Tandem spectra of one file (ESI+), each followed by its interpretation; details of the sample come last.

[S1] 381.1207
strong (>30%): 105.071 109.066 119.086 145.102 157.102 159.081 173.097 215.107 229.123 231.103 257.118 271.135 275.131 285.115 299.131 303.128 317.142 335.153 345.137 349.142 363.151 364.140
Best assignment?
Probably not a sample metabolite as such: calcium adduct ion, CaC15H26O7Na+. tR 308 s.

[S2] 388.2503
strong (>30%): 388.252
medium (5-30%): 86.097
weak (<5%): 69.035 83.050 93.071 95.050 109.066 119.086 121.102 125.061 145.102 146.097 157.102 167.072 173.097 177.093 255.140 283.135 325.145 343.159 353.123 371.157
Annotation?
Best ion formula, uncertain: C23H34NO4+. A better scan would help confirm this. tR 309 s.
Possible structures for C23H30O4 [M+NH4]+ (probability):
- Nestoron, C=C1CC2C3CCC4=CC(=O)CCC4C3CCC2(C)C1(OC(C)=O)C(C)=O, p=0.19
- something else, p=0.81
Fragment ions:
- 69.035 C4H5O+
- 83.050 C5H7O+
- 86.097 C5H12N+
- 93.071 C7H9+
- 95.050 C6H7O+
- 109.066 C7H9O+
- 119.086 C9H11+
- 125.061 C7H9O2+
- 145.102 C11H13+
- 146.097 C10H12N+
- 157.102 C12H13+
- 167.072 C9H11O3+
- 173.097 C12H13O+
- 177.093 C11H13O2+
- 255.140 C17H19O2+
- 388.252 C23H34NO4+ precursor

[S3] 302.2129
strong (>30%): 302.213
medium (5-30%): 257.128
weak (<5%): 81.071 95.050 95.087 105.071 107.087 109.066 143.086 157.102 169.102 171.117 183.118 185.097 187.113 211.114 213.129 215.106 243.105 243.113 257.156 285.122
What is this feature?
Best ion formula, uncertain: C19H28NO2+. tR 310 s.
Fragment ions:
- 81.071 C6H9+
- 95.050 C6H7O+
- 95.087 C7H11+
- 105.071 C8H9+
- 107.087 C8H11+
- 109.066 C7H9O+
- 143.086 C11H11+
- 157.102 C12H13+
- 169.102 C13H13+
- 171.117 C13H15+
- 183.118 C14H15+
- 185.097 C13H13O+
- 187.113 C13H15O+
- 213.129 C15H17O+ (C4H11NO lost)
- 257.156 C17H21O2+ (C2H7N lost)
- 302.213 C19H28NO2+ precursor

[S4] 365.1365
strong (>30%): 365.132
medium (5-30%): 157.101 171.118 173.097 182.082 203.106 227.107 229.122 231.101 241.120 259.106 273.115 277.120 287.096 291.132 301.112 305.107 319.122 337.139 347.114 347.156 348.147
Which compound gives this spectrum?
Probably not a sample metabolite as such: calcium adduct ion, CaC14H26N2O5Na+. tR 310 s.

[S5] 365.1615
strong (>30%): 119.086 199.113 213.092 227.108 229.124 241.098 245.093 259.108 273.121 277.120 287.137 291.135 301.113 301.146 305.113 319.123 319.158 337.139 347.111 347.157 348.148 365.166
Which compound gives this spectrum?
The ion is C19H25O7+. A better scan would help confirm this. tR 310 s.

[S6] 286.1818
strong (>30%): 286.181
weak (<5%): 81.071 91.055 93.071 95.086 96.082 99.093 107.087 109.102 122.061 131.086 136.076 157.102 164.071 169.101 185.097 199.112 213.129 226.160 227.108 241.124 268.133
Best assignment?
The ion is C18H24NO2+. A better scan would help confirm this. tR 310 s.
Fragment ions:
- 81.071 C6H9+
- 91.055 C7H7+
- 93.071 C7H9+
- 95.086 C7H11+
- 96.082 C6H10N+
- 107.087 C8H11+
- 109.102 C8H13+
- 122.061 C7H8NO+
- 131.086 C10H11+
- 136.076 C8H10NO+
- 157.102 C12H13+
- 164.071 C9H10NO2+
- 169.101 C13H13+
- 185.097 C13H13O+
- 199.112 C14H15O+ (C4H9NO lost)
- 213.129 C15H17O+ (C3H7NO lost)
- 226.160 C16H20N+ (C2H4O2 lost)
- 227.108 C15H15O2+ (C3H9N lost)
- 241.124 C16H17O2+ (C2H7N lost)
- 286.181 C18H24NO2+ precursor

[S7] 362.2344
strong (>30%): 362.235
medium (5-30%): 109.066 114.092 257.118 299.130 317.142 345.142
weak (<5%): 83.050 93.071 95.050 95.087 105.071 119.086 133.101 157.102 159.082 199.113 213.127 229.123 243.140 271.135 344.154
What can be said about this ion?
Best ion formula, uncertain: C21H32NO4+. tR 312 s.
Fragment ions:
- 83.050 C5H7O+
- 93.071 C7H9+
- 95.050 C6H7O+
- 95.087 C7H11+
- 105.071 C8H9+
- 109.066 C7H9O+
- 114.092 C6H12NO+
- 119.086 C9H11+
- 157.102 C12H13+
- 159.082 C11H11O+
- 199.113 C14H15O+
- 213.127 C15H17O+
- 229.123 C15H17O2+
- 243.140 C16H19O2+
- 362.235 C21H32NO4+ precursor

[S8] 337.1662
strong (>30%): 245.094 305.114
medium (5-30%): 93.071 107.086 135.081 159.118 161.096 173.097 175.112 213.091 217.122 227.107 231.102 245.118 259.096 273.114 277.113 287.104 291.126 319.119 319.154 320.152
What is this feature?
Likely formula C18H24O6 ([M+H]+, ion C18H25O6+). tR 316 s.
Fragment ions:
- 93.071 C7H9+
- 107.086 C8H11+
- 159.118 C12H15+
- 161.096 C11H13O+
- 173.097 C12H13O+
- 175.112 C12H15O+
- 227.107 C15H15O2+
- 231.102 C14H15O3+
- 245.118 C15H17O3+ (C3H8O3 lost)
- 273.114 C16H17O4+ (C2H8O2 lost)
- 291.126 C16H19O5+ (C2H6O lost)

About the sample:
Source given for the study: environmental samples
Preparation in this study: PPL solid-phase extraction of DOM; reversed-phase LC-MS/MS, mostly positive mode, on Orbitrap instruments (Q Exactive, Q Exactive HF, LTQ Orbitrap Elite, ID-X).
This injection: method: laboratory 12; extract: PPL solid-phase extraction; material: algae extract 45% in marine DOM
Dataset: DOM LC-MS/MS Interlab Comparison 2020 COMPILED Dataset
